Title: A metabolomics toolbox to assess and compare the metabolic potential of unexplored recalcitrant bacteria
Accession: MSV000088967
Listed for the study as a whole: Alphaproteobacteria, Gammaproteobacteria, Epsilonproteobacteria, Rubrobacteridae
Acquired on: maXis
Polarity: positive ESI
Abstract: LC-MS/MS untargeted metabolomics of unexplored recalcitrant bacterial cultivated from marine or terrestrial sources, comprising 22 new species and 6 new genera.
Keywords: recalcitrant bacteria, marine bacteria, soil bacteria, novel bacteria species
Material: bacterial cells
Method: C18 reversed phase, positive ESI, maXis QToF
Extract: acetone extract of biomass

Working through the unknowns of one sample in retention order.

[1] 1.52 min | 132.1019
m/z 86.096:100 C5H12N+ (CH2O2 lost)|84.044:13 C4H6NO+ (C2H8O lost)|87.100:6|84.080:4.
What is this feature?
Tentatively Leucine, CC(C)CC(N)C(=O)O or a related isomer (C6H13NO2, [M+H]+). Class: Carboxylic acids and derivatives. Estimated probability 0.62.
Chance of each structure for C6H13NO2 [M+H]+: Leucine, CC(C)CC(N)C(=O)O (62%); Isoleucine, CCC(C)C(N)C(=O)O (5%); not listed (33%)

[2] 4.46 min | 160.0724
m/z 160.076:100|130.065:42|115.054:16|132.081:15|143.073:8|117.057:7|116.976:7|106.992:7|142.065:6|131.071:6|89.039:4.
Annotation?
Not annotated.

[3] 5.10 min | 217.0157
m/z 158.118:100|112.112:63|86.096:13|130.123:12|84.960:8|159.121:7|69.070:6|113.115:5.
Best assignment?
Unassigned.

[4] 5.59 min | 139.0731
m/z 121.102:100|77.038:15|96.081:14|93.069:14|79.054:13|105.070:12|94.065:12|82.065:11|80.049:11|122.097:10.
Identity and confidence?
Best ion formula, uncertain: C6H12NaO2+.

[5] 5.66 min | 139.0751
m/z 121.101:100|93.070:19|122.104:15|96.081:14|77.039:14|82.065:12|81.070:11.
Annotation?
Ion C8H11O2+, likely [M+H]+ of C8H10O2; structure open.

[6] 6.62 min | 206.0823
m/z 146.060:100 C9H8NO+ (C2H4O2 lost)|128.050:19 C9H6N+ (C2H6O3 lost)|147.063:12|91.055:11 C7H7+|120.081:9 C8H10N+ (C3H2O3 lost)|77.038:6 C6H5+|118.065:4 C8H8N+ (C3H4O3 lost)|117.058:4|129.046:4.
What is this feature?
Ion C11H12NO3+, likely [M+H]+ of C11H11NO3; structure open. Estimated probability 0.73.

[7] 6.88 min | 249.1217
m/z 192.103:100 C11H14NO2+ (H4NNaO lost)|146.097:69 C10H12N+|120.081:18 C8H10N+|103.054:16 C8H7+|91.054:13 C7H7+|193.106:11|105.070:9 C8H9+|79.054:9 C6H7+|128.063:5|118.065:5 C8H8N+.
Best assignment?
Ion C11H18N2NaO3+, likely [M+Na]+ of C11H18N2O3; structure open. Class: Carboxylic acids and derivatives. This ion alone may not settle the call. Estimated probability 0.81.

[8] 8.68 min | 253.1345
m/z 169.077:100 C11H9N2+ (C5H8O lost)|253.135:87 precursor|170.080:13|115.055:8 C9H7+|168.069:5|142.065:3.
What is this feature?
Ion C16H17N2O+, likely [M+H]+ of C16H16N2O; structure open. Estimated probability 0.78.

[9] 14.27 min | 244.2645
m/z 226.254:100 C15H32N+ (H2O lost)|227.257:19|83.086:11 C6H11+|97.102:9 C7H13+|69.070:7 C5H9+|244.265:3 precursor|71.086:2.
What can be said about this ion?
A weak lead: SPB 15:0;O, C15H33NO, [M+H]+. Estimated probability 0.58.

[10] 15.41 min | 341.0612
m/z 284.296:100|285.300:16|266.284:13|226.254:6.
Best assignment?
Best ion formula, uncertain: C20H14NaO2S+. This ion alone may not settle the call. Much of the strong signal is not assigned to this ion.

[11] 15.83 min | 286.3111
m/z 268.300:100 C18H38N+ (H2O lost)|269.304:22|266.285:12|69.070:5 C5H9+|286.312:5 precursor|267.289:5|284.296:4|97.101:4|83.085:4.
Identity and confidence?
Tentatively 1-aminooctadecan-4-ol, CCCCCCCCCCCCCCC(O)CCCN or a related isomer (C18H39NO, [M+H]+). Estimated probability 0.53.

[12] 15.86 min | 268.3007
m/z 268.301:100 precursor|266.286:2|83.085:2 C6H11+|97.102:2 C7H13+|252.270:1 C17H34N+ (CH4 lost).
Identity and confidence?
Ion C18H38N+, likely [M+H]+ of C18H37N; structure open. Estimated probability 0.77.
Chance of each structure for C18H37N [M+H]+: Oleylamine, CCCCCCCCC=CCCCCCCCCN (30%); not listed (70%)

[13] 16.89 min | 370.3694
m/z 312.327:100 C20H42NO+ (C3H6O lost)|313.330:22|294.316:22 C20H40N+ (C3H8O2 lost)|295.320:4|370.369:4 precursor|70.065:2|314.334:2.
What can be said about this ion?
Ion C23H48NO2+, likely [M+H]+ of C23H47NO2; structure open. Estimated probability 0.87.

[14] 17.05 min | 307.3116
m/z 307.312:100 precursor|110.084:13|123.092:11 C7H11N2+|109.076:7 C6H9N2+|137.108:2 C8H13N2+|95.061:2 C5H7N2+|124.098:1|97.076:1 C5H9N2+.
Best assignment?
Best ion formula, uncertain: C20H39N2+. Estimated probability 0.60.

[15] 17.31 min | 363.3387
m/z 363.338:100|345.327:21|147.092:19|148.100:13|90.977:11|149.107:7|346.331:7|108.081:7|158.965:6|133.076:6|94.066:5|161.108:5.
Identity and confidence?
Losses from the precursor: H2O to 345.327. Tentative formulas, best first: C23H43N2O+ (75% of fragment height). The first would be C23H42N2O as [M+H]+. If C23H43N2O+: main product ions: 345.327 C23H41N2+, 161.108 C10H13N2+, 149.107 C9H13N2+, 147.092 C9H11N2+, 133.076 C8H9N2+, 108.081 C7H10N+, 94.066 C6H8N+.

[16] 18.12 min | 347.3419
m/z 347.343:100 precursor|150.115:13 C9H14N2+•|149.108:10 C9H13N2+|163.123:9 C10H15N2+|109.076:9 C6H9N2+|177.139:3 C11H17N2+|137.108:2 C8H13N2+|151.119:2|164.129:2|135.092:2 C8H11N2+|123.092:1 C7H11N2+|233.201:1 C15H25N2+|110.081:1|122.084:1|219.186:1 C14H23N2+|205.170:1 C13H21N2+|121.076:1 C7H9N2+.
Annotation?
Best ion formula, uncertain: C23H43N2+. Estimated probability 0.58.

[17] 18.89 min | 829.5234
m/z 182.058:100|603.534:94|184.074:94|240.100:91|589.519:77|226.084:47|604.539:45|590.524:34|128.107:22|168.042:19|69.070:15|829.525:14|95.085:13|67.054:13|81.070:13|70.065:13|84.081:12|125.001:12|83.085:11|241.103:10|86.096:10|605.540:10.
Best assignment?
Small ions: 95.085 C7H11+, 86.096 C5H12N+, 84.081 C5H10N+, 83.085 C6H11+, 81.070 C6H9+, 70.065 C4H8N+, 69.070 C5H9+, 67.054 C5H7+.

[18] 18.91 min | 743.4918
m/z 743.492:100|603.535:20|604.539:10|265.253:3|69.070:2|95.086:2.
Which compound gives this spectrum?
Small ions: 95.086 C7H11+, 69.070 C5H9+.

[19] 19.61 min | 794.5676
m/z 72.081:100 C4H10N+|794.567:36 precursor|192.040:7 C4H12NNaO4P+|73.084:6|70.065:3|195.003:3.
Which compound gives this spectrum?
[M+Na]+ of C43H82NO8P; probably CCCCCCCCC=CCCCCCCCC(=O)OCC(COP(=O)(O)OCCN(C)C)OC(=O)CCCCCCCC=CCCCCCCCC or a near isomer. Class: Glycerophospholipids. Estimated probability 0.80.
Chance of each structure for C43H82NO8P [M+Na]+: CCCCCCCCC=CCCCCCCCC(=O)OCC(COP(=O)(O)OCCN(C)C)OC(=O)CCCCCCCC=CCCCCCCCC (31%); PE-NMe2(22:1(13Z)/14:1(9Z)), CCCCC=CCCCCCCCC(=O)OC(COC(=O)CCCCCCCCCCCC=CCCCCCCCC)COP(=O)(O)OCCN(C)C (6%); PE-NMe2(16:1(9Z)/20:1(11Z)), CCCCCCC=CCCCCCCCC(=O)OCC(COP(=O)(O)OCCN(C)C)OC(=O)CCCCCCCCCC=CCCCCCCCC (6%); PE-NMe2(20:1(11Z)/16:1(9Z)), CCCCCCC=CCCCCCCCC(=O)OC(COC(=O)CCCCCCCCCC=CCCCCCCCC)COP(=O)(O)OCCN(C)C (5%); PE-NMe2(14:1(9Z)/22:1(13Z)), CCCCC=CCCCCCCCC(=O)OCC(COP(=O)(O)OCCN(C)C)OC(=O)CCCCCCCCCCCC=CCCCCCCCC (5%); not listed (47%)

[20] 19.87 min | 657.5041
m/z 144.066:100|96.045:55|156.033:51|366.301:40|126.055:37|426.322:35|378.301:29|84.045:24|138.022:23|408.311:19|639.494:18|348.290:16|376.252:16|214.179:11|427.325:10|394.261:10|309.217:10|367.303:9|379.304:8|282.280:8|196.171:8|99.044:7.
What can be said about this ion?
Losses from the precursor: H2O to 639.494. Small ions: 144.066 C6H10NO3+, 84.045 C4H6NO+. Possible markers: 84.045 (glutamate or glutamine fragment).

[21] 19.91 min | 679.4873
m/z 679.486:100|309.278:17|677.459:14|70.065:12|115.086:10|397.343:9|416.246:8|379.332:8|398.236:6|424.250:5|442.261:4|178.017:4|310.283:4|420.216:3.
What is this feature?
Small ions: 115.086 C5H11N2O+, 70.065 C4H8N+. Possible markers: 70.065 (proline immonium).

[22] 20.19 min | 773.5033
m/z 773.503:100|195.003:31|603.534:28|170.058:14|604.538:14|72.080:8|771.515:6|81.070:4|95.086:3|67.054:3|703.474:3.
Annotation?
Small ions: 95.086 C7H11+, 81.070 C6H9+, 72.080 C4H10N+, 67.054 C5H7+.
